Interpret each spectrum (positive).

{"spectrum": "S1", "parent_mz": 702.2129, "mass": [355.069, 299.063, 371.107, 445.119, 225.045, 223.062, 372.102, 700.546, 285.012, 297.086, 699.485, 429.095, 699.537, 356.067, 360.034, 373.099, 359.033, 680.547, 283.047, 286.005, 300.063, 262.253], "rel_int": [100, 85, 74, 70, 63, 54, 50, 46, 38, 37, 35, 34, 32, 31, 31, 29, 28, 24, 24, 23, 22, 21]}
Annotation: Reads as siloxane background ion. A better scan would help confirm this. (p = 0.93). Retention 730 s.

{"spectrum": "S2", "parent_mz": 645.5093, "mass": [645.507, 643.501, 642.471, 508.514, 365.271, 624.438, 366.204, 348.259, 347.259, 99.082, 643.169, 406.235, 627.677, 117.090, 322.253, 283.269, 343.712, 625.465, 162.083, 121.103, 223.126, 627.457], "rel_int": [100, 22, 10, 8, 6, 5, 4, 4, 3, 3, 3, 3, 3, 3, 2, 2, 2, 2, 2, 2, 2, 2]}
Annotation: Ion formula probably C40H69O6+. A better scan would help confirm this. Retention 732 s.

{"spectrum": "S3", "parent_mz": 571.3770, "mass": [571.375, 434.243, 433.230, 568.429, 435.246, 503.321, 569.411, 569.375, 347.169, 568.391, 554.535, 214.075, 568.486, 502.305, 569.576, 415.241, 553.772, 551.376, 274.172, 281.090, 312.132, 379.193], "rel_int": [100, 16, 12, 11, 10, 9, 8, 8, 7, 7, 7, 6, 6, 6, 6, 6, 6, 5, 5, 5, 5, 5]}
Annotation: Ion formula probably C38H51O4+. A better scan would help confirm this. Retention 727 s.

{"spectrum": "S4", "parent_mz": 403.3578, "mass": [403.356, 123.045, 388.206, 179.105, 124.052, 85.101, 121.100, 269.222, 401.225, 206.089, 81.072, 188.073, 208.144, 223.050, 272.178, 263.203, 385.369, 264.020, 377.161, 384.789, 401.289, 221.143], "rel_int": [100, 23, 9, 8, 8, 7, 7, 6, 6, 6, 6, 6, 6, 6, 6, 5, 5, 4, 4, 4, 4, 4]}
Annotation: Ion formula probably C27H47O2+. Retention 732 s.

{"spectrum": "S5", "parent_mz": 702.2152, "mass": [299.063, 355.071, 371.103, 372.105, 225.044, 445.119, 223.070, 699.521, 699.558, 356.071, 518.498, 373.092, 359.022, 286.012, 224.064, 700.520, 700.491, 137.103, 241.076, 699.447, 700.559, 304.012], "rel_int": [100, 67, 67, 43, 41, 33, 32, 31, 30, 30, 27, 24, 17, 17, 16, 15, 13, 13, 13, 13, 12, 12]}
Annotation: Reads as siloxane background ion. A better scan would help confirm this. (p = 0.93). Retention 729 s.

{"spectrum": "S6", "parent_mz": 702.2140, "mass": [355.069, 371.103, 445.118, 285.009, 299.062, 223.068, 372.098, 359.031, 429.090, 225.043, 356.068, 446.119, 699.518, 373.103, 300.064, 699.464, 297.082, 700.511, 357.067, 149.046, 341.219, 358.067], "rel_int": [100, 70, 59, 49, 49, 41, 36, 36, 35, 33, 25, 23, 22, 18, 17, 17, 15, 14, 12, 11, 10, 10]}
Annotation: Reads as siloxane background ion. (p = 0.95). Retention 727 s.

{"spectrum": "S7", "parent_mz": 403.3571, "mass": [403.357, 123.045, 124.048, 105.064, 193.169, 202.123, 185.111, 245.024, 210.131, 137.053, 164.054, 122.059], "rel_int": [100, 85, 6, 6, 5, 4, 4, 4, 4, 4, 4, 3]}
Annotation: Ion formula probably C27H47O2+. (p = 0.76). Retention 729 s.
Candidates for C27H46O2 [M+H]+, with the chance of each: icosyl benzoate, CCCCCCCCCCCCCCCCCCCCOC(=O)c1ccccc1 26%; 2-octyldodecyl benzoate, CCCCCCCCCCC(CCCCCCCC)COC(=O)c1ccccc1 3%; none of these 71%

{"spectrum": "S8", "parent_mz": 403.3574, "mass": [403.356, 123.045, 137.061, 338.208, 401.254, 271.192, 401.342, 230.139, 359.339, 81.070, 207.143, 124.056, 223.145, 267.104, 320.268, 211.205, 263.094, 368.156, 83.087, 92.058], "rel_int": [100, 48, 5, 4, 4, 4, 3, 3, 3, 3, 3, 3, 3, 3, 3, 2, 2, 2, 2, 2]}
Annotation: Ion formula probably C27H47O2+. (p = 0.88). Retention 731 s.
Candidates for C27H46O2 [M+H]+, with the chance of each: icosyl benzoate, CCCCCCCCCCCCCCCCCCCCOC(=O)c1ccccc1 5%; 4-henicos-1-enylbenzene-1,3-diol, CCCCCCCCCCCCCCCCCCCC=Cc1ccc(O)cc1O 4%; 3-henicos-1-enylbenzene-1,2-diol, CCCCCCCCCCCCCCCCCCCC=Cc1cccc(O)c1O 3%; none of these 88%

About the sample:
Species: Mus musculus
Instrument: maXis
Preparation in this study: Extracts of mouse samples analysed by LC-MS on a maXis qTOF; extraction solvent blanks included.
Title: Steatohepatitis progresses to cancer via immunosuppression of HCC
Keywords: HCC, NAFLD, NASH
MassIVE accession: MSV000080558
